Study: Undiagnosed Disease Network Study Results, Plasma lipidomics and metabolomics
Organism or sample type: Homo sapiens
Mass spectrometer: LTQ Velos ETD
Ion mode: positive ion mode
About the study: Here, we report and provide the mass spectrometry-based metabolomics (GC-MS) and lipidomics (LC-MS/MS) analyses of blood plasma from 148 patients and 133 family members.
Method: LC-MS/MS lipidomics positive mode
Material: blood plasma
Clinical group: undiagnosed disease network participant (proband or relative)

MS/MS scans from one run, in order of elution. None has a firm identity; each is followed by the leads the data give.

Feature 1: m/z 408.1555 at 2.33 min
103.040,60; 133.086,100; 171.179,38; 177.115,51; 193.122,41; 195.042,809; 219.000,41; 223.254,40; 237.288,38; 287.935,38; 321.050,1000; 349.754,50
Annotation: By mass alone: 133.086 C6H13O3+, 103.040 C4H7O3+.

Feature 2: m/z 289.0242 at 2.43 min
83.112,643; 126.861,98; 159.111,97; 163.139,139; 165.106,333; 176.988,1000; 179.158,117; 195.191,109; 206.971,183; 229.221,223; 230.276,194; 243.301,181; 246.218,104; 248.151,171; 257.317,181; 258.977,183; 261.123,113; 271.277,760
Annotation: Tentative composition C7H15O8P2+. This scan alone may not settle the call. Some main peaks are unassigned, so the spectrum may be mixed.

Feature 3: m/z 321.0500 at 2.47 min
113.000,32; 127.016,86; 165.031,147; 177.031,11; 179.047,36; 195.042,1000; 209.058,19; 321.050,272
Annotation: Tentative formulas, best first: C8H19O9P2+, score 0.78; C14H15ClNaO5+, score 0.14. Top candidate: [M+H]+ of C8H18O9P2. If C8H19O9P2+: peaks explained: 195.042 C6H12O5P+, 165.031 C5H10O4P+, 127.016 C2H8O4P+.

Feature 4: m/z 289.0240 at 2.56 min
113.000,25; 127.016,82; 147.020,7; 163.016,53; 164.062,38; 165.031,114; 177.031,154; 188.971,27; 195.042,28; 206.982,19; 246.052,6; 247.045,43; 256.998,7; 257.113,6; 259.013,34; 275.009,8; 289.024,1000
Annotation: Likely COP1(=O)OCC2(CO1)COP(=O)(OC)OC2 (C7H14O8P2, [M+H]+). Estimated probability 0.77.
Structure candidates for C7H14O8P2 [M+H]+, most likely first: 0.77 COP1(=O)OCC2(CO1)COP(=O)(OC)OC2 | 0.23 other
Peak assignments: 289.024 precursor | 275.009 C6H13O8P2+ (loss of CH2) | 259.013 C6H13O7P2+ (loss of CH2O) | 256.998 C6H11O7P2+ (loss of CH4O) | 206.982 C2H9O7P2+ (loss of C5H6O) | 195.042 C6H12O5P+ (loss of CH3O3P) | 188.971 C2H7O6P2+ | 177.031 C6H10O4P+ | 165.031 C5H10O4P+ | 163.016 C5H8O4P+ | 147.020 C5H8O3P+ | 127.016 C2H8O4P+ | 113.000 CH6O4P+

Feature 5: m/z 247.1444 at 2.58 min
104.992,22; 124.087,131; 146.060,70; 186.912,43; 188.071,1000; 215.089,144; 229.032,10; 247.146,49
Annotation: Tentative composition C14H19N2O2+. Estimated probability 0.70.
Peak assignments: 247.146 precursor | 188.071 C11H10NO2+ (loss of C3H9N) | 146.060 C9H8NO+

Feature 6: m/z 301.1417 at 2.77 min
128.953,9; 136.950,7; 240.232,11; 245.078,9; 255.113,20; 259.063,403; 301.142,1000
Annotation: Tentative composition C16H22NaO4+. This scan alone may not settle the call.

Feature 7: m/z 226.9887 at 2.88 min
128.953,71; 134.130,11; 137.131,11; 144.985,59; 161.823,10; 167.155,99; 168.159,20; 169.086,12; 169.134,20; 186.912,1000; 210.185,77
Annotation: Likely inorganic or metal-containing ion. Estimated probability 0.80.

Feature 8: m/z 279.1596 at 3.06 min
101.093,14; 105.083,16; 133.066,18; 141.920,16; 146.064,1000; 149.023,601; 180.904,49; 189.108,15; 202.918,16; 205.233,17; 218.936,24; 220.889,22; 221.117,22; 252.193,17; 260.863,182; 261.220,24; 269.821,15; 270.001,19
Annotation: Ion formula C16H23O4+; adduct and structure open. This scan alone may not settle the call.

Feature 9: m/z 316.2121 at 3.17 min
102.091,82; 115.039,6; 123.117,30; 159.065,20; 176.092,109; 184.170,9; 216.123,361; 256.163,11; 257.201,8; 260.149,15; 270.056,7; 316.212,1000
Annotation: Tentatively COC(=O)CCC(=O)OCCN1C(C)(C)CC(O)CC1(C)C (C16H29NO5, [M+H]+). Estimated probability 0.64.
Structure candidates for C16H29NO5 [M+H]+, most likely first: 0.64 COC(=O)CCC(=O)OCCN1C(C)(C)CC(O)CC1(C)C | 0.06 C=C(CC(=O)OC)OOCCN1C(C)(C)CC(O)CC1(C)C | 0.03 COC(=O)CCC(=O)OCCN1C(C)(C)CCC(O)C1(C)C | 0.27 other
Peak assignments: 316.212 precursor | 260.149 C12H22NO5+ (loss of C4H8) | 216.123 C10H18NO4+ | 176.092 C7H14NO4+ | 159.065 C7H11O4+ | 123.117 C9H15+ | 102.091 C5H12NO+

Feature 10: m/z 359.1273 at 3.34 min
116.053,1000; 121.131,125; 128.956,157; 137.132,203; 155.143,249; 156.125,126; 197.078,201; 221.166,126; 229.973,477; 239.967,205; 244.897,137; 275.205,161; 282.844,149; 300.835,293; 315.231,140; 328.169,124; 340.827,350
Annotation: By mass alone: 155.143 C10H19O+, 137.132 C10H17+.

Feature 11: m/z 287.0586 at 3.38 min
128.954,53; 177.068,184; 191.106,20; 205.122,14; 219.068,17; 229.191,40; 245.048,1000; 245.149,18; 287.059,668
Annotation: Tentative composition C15H12ClN2O2+. Estimated probability 0.77.
Peak assignments: 287.059 precursor | 245.048 C13H10ClN2O+ (loss of C2H2O)

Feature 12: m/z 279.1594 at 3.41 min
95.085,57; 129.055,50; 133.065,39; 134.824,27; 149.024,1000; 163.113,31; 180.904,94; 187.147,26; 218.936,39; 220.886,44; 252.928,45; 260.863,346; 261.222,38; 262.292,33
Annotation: C16H23O4+; most likely C16H22O4 as [M+H]+. No structure assigned. Estimated probability 0.85.
Structure candidates for C16H22O4 [M+H]+, most likely first: 0.30 Dibutyl phthalate, CCCCOC(=O)c1ccccc1C(=O)OCCCC | 0.11 MEHP, CCCCC(CC)COC(=O)c1ccccc1C(=O)O | 0.10 Diisobutyl phthalate, CC(C)COC(=O)c1ccccc1C(=O)OCC(C)C | 0.06 Octyl hydrogen phthalate, CCCCCCCCOC(=O)c1ccccc1C(=O)O | 0.43 other
Peak assignments: 149.024 C8H5O3+ | 129.055 C6H9O3+ | 95.085 C7H11+

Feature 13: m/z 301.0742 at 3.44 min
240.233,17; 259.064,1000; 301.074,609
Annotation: Likely Clobazam, CN1C(=O)CC(=O)N(c2ccccc2)c2cc(Cl)ccc21 (C16H13ClN2O2, [M+H]+). Estimated probability 0.83.
Structure candidates for C16H13ClN2O2 [M+H]+, most likely first: 0.83 Clobazam, CN1C(=O)CC(=O)N(c2ccccc2)c2cc(Cl)ccc21 | 0.17 other
Peak assignments: 301.074 precursor | 259.064 C14H12ClN2O+ (loss of C2H2O)

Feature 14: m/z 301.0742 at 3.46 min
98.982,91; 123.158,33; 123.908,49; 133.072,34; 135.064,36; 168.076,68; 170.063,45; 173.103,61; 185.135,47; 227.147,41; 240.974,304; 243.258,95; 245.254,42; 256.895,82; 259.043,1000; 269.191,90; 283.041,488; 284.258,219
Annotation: Tentative composition C16H14ClN2O2+. This scan alone may not settle the call. Some main peaks are unassigned, so the spectrum may be mixed.

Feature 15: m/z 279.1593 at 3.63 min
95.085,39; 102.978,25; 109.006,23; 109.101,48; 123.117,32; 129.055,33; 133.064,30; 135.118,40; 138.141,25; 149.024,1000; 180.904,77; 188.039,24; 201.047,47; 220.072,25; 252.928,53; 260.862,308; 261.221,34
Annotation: C16H23O4+; most likely C16H22O4 as [M+H]+. No structure assigned. Likely class: Benzene and substituted derivatives. Estimated probability 0.85.
Structure candidates for C16H22O4 [M+H]+, most likely first: 0.30 Dibutyl phthalate, CCCCOC(=O)c1ccccc1C(=O)OCCCC | 0.11 MEHP, CCCCC(CC)COC(=O)c1ccccc1C(=O)O | 0.10 Diisobutyl phthalate, CC(C)COC(=O)c1ccccc1C(=O)OCC(C)C | 0.06 Octyl hydrogen phthalate, CCCCCCCCOC(=O)c1ccccc1C(=O)O | 0.43 other
Peak assignments: 149.024 C8H5O3+ | 109.101 C8H13+

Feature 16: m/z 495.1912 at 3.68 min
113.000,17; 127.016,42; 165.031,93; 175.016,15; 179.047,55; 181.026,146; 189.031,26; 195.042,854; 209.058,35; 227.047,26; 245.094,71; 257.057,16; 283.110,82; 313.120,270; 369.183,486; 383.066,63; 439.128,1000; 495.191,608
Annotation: Tentative formulas, best first: C21H37O9P2+, score 0.71. Top candidate: [M+H]+ of C21H36O9P2. If C21H37O9P2+: assigned ions: 439.128 C17H29O9P2+, 383.066 C13H21O9P2+, 369.183 C19H30O5P+, 313.120 C15H22O5P+, 283.110 C14H20O4P+, 245.094 C11H18O4P+, 195.042 C6H12O5P+, 181.026 C5H10O5P+, 179.047 C6H12O4P+, 165.031 C5H10O4P+, 127.016 C2H8O4P+. Mass differences fit C4H8 to 439.128.

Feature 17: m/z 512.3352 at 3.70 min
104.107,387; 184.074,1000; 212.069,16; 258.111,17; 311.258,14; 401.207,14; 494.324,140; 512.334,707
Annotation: A weak lead: LPC 16:0;O, C24H50NO8P, [M+H]+. Estimated probability 0.99.
Peak assignments: 512.334 precursor | 494.324 C24H49NO7P+ (loss of H2O) | 184.074 C5H15NO4P+ | 104.107 C5H14NO+

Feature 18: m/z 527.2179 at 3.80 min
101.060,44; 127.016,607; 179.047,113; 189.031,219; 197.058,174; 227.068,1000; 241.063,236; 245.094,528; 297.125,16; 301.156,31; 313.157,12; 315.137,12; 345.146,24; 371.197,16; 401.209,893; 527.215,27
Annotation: C22H41O10P2+; most likely C22H40O10P2 as [M+H]+. No structure assigned. Estimated probability 0.81.
Structure candidates for C22H40O10P2 [M+H]+, most likely first: 0.14 COP(=O)(OC)OCC(CO)(CO)COP(=O)(OC)Oc1ccc(C(C)(C)C)cc1C(C)(C)C (in silico) | 0.86 other
Peak assignments: 527.215 precursor | 401.209 C20H34O6P+ | 245.094 C11H18O4P+ | 241.063 C11H14O4P+ | 227.068 C7H16O6P+ | 197.058 C6H14O5P+ | 189.031 C7H10O4P+ | 179.047 C6H12O4P+ | 127.016 C2H8O4P+ | 101.060 C5H9O2+

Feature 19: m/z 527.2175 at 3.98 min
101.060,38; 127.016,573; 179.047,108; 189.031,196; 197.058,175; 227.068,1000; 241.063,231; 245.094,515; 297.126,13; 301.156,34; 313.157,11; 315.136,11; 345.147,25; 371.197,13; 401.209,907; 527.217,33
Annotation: C22H41O10P2+; most likely C22H40O10P2 as [M+H]+. No structure assigned. Estimated probability 0.81.
Structure candidates for C22H40O10P2 [M+H]+, most likely first: 0.14 COP(=O)(OC)OCC(CO)(CO)COP(=O)(OC)Oc1ccc(C(C)(C)C)cc1C(C)(C)C (in silico) | 0.86 other
Peak assignments: 527.217 precursor | 401.209 C20H34O6P+ | 245.094 C11H18O4P+ | 241.063 C11H14O4P+ | 227.068 C7H16O6P+ | 197.058 C6H14O5P+ | 189.031 C7H10O4P+ | 179.047 C6H12O4P+ | 127.016 C2H8O4P+

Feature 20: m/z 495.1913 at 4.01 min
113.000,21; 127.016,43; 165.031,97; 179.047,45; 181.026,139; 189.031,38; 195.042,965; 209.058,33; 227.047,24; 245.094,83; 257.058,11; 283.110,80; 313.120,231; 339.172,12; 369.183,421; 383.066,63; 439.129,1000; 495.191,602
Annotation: Tentative formulas, best first: C21H37O9P2+, score 0.78. Top candidate: [M+H]+ of C21H36O9P2. If C21H37O9P2+: fragment formulas: 439.129 C17H29O9P2+, 383.066 C13H21O9P2+, 369.183 C19H30O5P+, 313.120 C15H22O5P+, 283.110 C14H20O4P+, 245.094 C11H18O4P+, 195.042 C6H12O5P+, 181.026 C5H10O5P+, 179.047 C6H12O4P+, 165.031 C5H10O4P+, 127.016 C2H8O4P+. Mass differences fit C4H8 to 439.129.

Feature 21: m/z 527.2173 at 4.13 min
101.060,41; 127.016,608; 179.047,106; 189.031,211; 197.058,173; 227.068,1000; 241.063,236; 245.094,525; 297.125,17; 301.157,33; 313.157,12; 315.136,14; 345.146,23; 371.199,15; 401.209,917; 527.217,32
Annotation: C22H41O10P2+; most likely C22H40O10P2 as [M+H]+. No structure assigned. Estimated probability 0.81.
Structure candidates for C22H40O10P2 [M+H]+, most likely first: 0.14 COP(=O)(OC)OCC(CO)(CO)COP(=O)(OC)Oc1ccc(C(C)(C)C)cc1C(C)(C)C (in silico) | 0.86 other
Peak assignments: 527.217 precursor | 401.209 C20H34O6P+ | 245.094 C11H18O4P+ | 241.063 C11H14O4P+ | 227.068 C7H16O6P+ | 197.058 C6H14O5P+ | 189.031 C7H10O4P+ | 179.047 C6H12O4P+ | 127.016 C2H8O4P+ | 101.060 C5H9O2+

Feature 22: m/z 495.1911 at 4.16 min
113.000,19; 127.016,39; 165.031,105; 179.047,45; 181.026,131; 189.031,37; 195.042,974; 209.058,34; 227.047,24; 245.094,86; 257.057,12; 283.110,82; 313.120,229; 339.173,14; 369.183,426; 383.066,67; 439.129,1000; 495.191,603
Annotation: Tentative formulas, best first: C21H37O9P2+, score 0.82. Top candidate: [M+H]+ of C21H36O9P2. If C21H37O9P2+: fragment formulas: 439.129 C17H29O9P2+, 383.066 C13H21O9P2+, 369.183 C19H30O5P+, 313.120 C15H22O5P+, 283.110 C14H20O4P+, 245.094 C11H18O4P+, 195.042 C6H12O5P+, 181.026 C5H10O5P+, 179.047 C6H12O4P+, 165.031 C5H10O4P+. Mass differences fit C4H8 to 439.129.

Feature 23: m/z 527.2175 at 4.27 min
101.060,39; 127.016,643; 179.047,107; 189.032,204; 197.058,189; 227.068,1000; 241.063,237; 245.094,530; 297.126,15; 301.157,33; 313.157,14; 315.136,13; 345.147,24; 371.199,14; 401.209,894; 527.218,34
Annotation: C22H41O10P2+; most likely C22H40O10P2 as [M+H]+. No structure assigned. Estimated probability 0.81.
Structure candidates for C22H40O10P2 [M+H]+, most likely first: 0.14 COP(=O)(OC)OCC(CO)(CO)COP(=O)(OC)Oc1ccc(C(C)(C)C)cc1C(C)(C)C (in silico) | 0.86 other
Peak assignments: 527.218 precursor | 401.209 C20H34O6P+ | 245.094 C11H18O4P+ | 241.063 C11H14O4P+ | 227.068 C7H16O6P+ | 197.058 C6H14O5P+ | 189.032 C7H10O4P+ | 179.047 C6H12O4P+ | 127.016 C2H8O4P+

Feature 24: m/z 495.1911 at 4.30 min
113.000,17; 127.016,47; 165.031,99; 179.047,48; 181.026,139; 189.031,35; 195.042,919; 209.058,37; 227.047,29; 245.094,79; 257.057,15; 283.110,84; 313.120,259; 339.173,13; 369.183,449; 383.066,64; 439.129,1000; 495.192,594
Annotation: Tentative formulas, best first: C21H37O9P2+, score 0.81. Top candidate: [M+H]+ of C21H36O9P2. If C21H37O9P2+: main product ions: 439.129 C17H29O9P2+, 383.066 C13H21O9P2+, 369.183 C19H30O5P+, 313.120 C15H22O5P+, 283.110 C14H20O4P+, 245.094 C11H18O4P+, 195.042 C6H12O5P+, 181.026 C5H10O5P+, 179.047 C6H12O4P+, 165.031 C5H10O4P+, 127.016 C2H8O4P+. Mass differences fit C4H8 to 439.129.

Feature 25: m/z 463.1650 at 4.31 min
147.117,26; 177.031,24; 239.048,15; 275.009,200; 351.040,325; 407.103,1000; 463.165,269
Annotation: Tentative formulas, best first: C21H27N4O6S+, score 0.18. Mass differences fit C4H8 to 407.103.
